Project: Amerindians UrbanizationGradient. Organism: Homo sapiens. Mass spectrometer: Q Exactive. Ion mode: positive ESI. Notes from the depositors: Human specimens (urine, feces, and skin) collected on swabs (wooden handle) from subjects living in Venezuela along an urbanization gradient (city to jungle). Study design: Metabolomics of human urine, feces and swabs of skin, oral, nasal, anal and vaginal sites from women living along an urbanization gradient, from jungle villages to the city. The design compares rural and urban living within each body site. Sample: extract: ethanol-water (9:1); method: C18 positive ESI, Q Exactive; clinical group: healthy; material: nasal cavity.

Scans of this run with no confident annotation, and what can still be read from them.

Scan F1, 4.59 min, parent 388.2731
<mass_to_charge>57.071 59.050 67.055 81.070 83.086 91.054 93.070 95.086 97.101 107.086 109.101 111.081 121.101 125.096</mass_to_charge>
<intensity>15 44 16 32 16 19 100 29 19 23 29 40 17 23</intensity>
<annotation>"C4H9+" "C3H7O+" "C5H7+" "C6H9+" "C6H11+" "C7H7+" "C7H9+" "C7H11+" "C7H13+" "C8H11+" "C8H13+" "C7H11O+" "" ""</annotation>
Assignment: Likely formula C20H34O6 ([M+NH4]+, ion C20H38NO6+). Estimated probability 0.83.

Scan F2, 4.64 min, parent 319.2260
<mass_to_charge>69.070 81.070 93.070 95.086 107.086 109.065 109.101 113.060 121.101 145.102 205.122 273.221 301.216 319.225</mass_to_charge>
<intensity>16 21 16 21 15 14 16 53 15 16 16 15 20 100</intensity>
<annotation>"C5H9+" "C6H9+" "C7H9+" "C7H11+" "C8H11+" "C7H9O+" "C8H13+" "C6H9O2+" "" "C11H13+" "C13H17O2+" "C19H29O+ (CH2O2 lost)" "C20H29O2+ (H2O lost)" "C20H31O3+ (precursor)"</annotation>
Assignment: The ion is C20H31O3+. A better scan would help confirm this. Estimated probability 0.97.

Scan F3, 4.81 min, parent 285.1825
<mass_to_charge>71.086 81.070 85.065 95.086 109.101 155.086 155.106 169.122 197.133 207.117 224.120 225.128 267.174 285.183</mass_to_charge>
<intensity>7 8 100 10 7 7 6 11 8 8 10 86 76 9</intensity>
<annotation>"C5H11+" "C6H9+" "C5H9O+" "C7H11+" "C8H13+" "C12H11+" "C9H15O2+" "C10H17O2+" "C15H17+ (C4H8O2 lost)" "C16H15+ (C3H10O2 lost)" "" "C16H17O+ (C3H8O lost)" "C19H23O+ (H2O lost)" "C19H25O2+ (precursor)"</annotation>
Assignment: Ion formula probably C19H25O2+. Estimated probability 0.79.

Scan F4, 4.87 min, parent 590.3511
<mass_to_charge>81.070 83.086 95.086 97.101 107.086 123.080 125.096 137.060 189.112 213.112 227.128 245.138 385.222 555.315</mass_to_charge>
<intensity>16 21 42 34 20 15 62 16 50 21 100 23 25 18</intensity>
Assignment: Mass differences fit H2O + NH3 to 555.315. Low-mass fragments fit 107.086 C8H11+, 97.101 C7H13+, 95.086 C7H11+, 83.086 C6H11+, 81.070 C6H9+. Formula candidates: C29H52NO11+ (100% of fragment height). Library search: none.

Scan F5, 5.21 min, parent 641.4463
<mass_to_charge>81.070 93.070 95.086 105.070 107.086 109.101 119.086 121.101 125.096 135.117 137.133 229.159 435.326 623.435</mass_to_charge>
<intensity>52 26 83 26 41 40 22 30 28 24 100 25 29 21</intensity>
<annotation>"C6H9+" "C7H9+" "C7H11+" "C8H9+" "C8H11+" "C8H13+" "C9H11+" "" "" "C10H15+" "C10H17+" "C16H21O+" "C30H43O2+" "C39H59O6+ (H2O lost)"</annotation>
Assignment: Ion formula probably C39H61O7+. Another ion of the same compound would help confirm this. Estimated probability 0.76.

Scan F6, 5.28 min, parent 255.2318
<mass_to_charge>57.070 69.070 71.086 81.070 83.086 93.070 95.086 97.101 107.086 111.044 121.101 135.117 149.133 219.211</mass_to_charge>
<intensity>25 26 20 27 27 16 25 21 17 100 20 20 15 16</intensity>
<annotation>"C4H9+" "C5H9+" "C5H11+" "C6H9+" "C6H11+" "C7H9+" "C7H11+" "C7H13+" "C8H11+" "" "" "C10H15+" "" "C16H27+ (2 H2O lost)"</annotation>
Assignment: The ion is C16H31O2+. Likely class: Fatty Acyls. Estimated probability 1.00.

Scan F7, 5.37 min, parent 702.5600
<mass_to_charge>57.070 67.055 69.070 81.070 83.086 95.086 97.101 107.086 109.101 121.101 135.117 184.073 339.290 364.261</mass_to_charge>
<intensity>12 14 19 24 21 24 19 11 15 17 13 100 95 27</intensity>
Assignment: Low-mass fragments fit 135.117 C10H15+, 109.101 C8H13+, 107.086 C8H11+, 97.101 C7H13+, 95.086 C7H11+, 83.086 C6H11+, 81.070 C6H9+, 69.070 C5H9+, 67.055 C5H7+, 57.070 C4H9+. No confident formula. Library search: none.

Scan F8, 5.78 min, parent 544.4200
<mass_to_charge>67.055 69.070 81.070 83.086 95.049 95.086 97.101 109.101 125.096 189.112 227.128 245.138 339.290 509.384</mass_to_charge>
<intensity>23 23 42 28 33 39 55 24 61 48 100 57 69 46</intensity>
<annotation>"C5H7+" "C5H9+" "C6H9+" "C6H11+" "C6H7O+" "C7H11+" "C7H13+" "C8H13+" "" "C9H17O4+" "C12H19O4+" "C12H21O5+" "C21H39O3+" "C30H53O6+ (H2O + NH3 lost)"</annotation>
Assignment: Ion formula probably C30H58NO7+.
